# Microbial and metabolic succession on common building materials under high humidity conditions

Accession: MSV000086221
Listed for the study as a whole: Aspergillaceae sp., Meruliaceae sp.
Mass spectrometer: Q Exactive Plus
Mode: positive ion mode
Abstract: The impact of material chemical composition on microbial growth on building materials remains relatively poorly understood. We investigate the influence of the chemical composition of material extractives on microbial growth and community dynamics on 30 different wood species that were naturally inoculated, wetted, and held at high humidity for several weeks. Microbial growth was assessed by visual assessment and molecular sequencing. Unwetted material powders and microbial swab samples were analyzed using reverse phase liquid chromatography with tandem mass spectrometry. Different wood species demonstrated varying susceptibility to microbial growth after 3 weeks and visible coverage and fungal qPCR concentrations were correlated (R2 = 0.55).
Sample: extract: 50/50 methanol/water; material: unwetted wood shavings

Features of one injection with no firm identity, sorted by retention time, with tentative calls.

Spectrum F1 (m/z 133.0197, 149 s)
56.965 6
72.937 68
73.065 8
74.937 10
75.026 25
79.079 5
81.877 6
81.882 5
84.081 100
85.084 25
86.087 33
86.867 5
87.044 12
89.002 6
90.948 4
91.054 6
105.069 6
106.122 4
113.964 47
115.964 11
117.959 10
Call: Fragments with one fitting formula: 87.044 C4H7O2+.

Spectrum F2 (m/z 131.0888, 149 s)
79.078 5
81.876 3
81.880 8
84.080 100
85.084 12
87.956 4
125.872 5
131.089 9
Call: Likely formula C6H11NO2 ([M+H]+, ion C6H12NO2+). What was isolated is the M+1 isotope of that ion. Confidence 0.76.

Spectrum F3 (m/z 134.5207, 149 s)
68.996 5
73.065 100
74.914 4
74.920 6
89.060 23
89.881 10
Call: No annotation.

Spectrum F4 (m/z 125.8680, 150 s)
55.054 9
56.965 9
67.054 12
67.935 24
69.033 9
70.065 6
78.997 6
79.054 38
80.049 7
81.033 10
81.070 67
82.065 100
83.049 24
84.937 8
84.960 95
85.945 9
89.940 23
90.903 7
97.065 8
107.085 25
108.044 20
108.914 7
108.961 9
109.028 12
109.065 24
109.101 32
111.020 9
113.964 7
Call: No annotation.

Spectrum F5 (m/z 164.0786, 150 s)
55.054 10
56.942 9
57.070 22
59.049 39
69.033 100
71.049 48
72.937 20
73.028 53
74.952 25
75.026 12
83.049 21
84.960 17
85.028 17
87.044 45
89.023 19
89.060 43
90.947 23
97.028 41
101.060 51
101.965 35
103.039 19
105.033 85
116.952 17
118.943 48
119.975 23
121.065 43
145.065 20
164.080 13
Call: Tentative composition C10H11O2+. What was isolated is the M+1 isotope of that ion. Confidence 0.88.

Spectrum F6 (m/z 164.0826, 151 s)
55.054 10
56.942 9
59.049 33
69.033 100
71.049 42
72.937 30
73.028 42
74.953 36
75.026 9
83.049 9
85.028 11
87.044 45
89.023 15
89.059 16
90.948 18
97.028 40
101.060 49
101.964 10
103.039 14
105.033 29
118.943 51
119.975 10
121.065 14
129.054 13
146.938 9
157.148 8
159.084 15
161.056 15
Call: Fragments with one fitting formula: 121.065 C8H9O+, 97.028 C5H5O2+, 87.044 C4H7O2+, 85.028 C4H5O2+, 69.033 C4H5O+, 59.049 C3H7O+, 55.054 C4H7+.

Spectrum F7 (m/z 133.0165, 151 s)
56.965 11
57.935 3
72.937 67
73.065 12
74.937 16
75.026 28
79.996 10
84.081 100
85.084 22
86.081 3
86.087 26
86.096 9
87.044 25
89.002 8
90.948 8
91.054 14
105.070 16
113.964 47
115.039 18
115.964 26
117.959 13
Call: Unknown.

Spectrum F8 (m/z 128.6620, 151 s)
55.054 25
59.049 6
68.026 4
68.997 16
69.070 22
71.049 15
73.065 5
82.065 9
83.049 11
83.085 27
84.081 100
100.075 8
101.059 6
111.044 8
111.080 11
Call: Not annotated.

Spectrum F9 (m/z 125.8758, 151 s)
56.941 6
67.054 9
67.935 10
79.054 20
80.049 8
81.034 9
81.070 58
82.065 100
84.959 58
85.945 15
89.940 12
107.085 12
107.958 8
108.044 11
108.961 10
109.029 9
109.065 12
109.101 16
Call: Unassigned.

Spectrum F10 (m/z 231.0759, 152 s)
146.107 3
157.076 5 C10H9N2+ (C2H2O3 lost)
158.889 4
159.002 4
162.853 5
164.892 4
166.967 5
169.084 4
177.951 19
185.071 100 C11H9N2O+ (CH2O2 lost)
186.074 3
190.063 5
197.929 4
206.037 4
210.081 11
211.116 17
213.066 21 C12H9N2O2+ (H2O lost)
213.102 4
214.123 31
214.919 3
216.114 12
217.193 17
217.212 3
218.010 3
221.173 13
226.751 4
227.741 5
231.076 69 precursor
Call: Likely formula C12H10N2O3 ([M+H]+, ion C12H11N2O3+). Confidence 0.74.

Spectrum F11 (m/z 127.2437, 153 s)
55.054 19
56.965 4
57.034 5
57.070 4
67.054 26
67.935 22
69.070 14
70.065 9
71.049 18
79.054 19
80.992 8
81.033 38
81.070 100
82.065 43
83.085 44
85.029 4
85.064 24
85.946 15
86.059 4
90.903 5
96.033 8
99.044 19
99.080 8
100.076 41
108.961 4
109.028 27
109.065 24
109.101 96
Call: No confident match or formula.

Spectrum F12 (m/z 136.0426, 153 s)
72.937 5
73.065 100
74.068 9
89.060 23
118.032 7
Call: Candidate ion formulas, none certain: C4H10NO2S+ 0.93. If right, neutral C4H9NO2S, [M+H]+. Under C4H10NO2S+: fragments: 118.032 C4H8NOS+, 89.060 C4H9O2+, 73.065 C4H9O+.

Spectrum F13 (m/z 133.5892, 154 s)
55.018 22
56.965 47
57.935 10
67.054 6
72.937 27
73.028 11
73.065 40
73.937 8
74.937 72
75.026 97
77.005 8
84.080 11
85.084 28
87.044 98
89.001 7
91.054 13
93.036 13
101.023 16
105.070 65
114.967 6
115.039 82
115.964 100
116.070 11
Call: Likely inorganic or metal-containing ion. This scan alone may not settle the call. Confidence 0.68.

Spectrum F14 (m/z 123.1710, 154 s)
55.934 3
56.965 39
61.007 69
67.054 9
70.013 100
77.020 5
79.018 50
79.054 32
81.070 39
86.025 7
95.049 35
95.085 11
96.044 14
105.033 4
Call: Not annotated.

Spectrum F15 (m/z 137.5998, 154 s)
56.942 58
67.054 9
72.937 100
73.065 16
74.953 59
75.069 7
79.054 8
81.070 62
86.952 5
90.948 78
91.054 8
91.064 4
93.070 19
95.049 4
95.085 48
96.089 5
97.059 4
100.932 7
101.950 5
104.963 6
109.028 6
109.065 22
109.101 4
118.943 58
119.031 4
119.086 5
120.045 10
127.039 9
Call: Unknown.

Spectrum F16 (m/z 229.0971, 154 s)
84.080 1
84.959 2
96.961 1
101.964 1
109.101 1
111.044 1 C6H7O2+ (C7H6N2 lost)
113.963 1
115.964 1
119.975 1
141.055 1
141.958 2
145.930 3
145.954 1
149.060 1 C9H9O2+ (C4H4N2 lost)
151.038 1
160.076 3 C10H10NO+ (C3H3NO lost)
163.940 2
167.034 1
169.076 1 C11H9N2+ (C2H4O2 lost)
184.076 1 C12H10NO+ (CH3NO lost)
186.021 4
193.050 1
211.086 13 C13H11N2O+ (H2O lost)
212.070 1 C13H10NO2+ (NH3 lost)
212.089 2
229.097 100 precursor
Call: Likely formula C13H12N2O2 ([M+H]+, ion C13H13N2O2+). Confidence 0.86.

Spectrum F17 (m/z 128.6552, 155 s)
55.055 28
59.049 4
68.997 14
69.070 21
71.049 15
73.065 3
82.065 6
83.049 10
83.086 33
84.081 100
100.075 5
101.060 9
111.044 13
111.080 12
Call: Unknown.

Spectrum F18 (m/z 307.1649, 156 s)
130.065 4 C9H8N+ (C7H15NO4 lost)
130.086 13 C6H12NO2+ (C10H11NO2 lost)
144.081 42 C10H10N+ (C6H13NO4 lost)
156.080 24 C11H10N+ (C5H13NO4 lost)
158.096 10 C11H12N+ (C5H11NO4 lost)
160.076 39 C10H10NO+ (C6H13NO3 lost)
168.080 5 C12H10N+ (C4H13NO4 lost)
184.075 5
186.091 94 C12H12NO+ (C4H11NO3 lost)
187.095 4
198.091 4
198.969 15
210.091 15 C14H12NO+ (C2H11NO3 lost)
212.948 5
221.984 100
222.986 4
224.107 5 C15H14NO+ (CH9NO3 lost)
227.090 8
241.951 8
242.117 17 C15H16NO2+ (CH7NO2 lost)
242.956 9
254.117 5 C16H16NO2+ (2 H2O + NH3 lost)
260.128 19 C15H18NO3+ (CH5NO lost)
265.974 17
272.128 9 C16H18NO3+ (H2O + NH3 lost)
278.138 15 C15H20NO4+ (CH3N lost)
290.138 75 C16H20NO4+ (NH3 lost)
291.143 4
Call: Tentative composition C16H23N2O4+. Confidence 0.54.

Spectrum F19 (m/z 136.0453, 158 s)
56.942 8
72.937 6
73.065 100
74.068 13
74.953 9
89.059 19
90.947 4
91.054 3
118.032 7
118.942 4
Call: Not annotated.
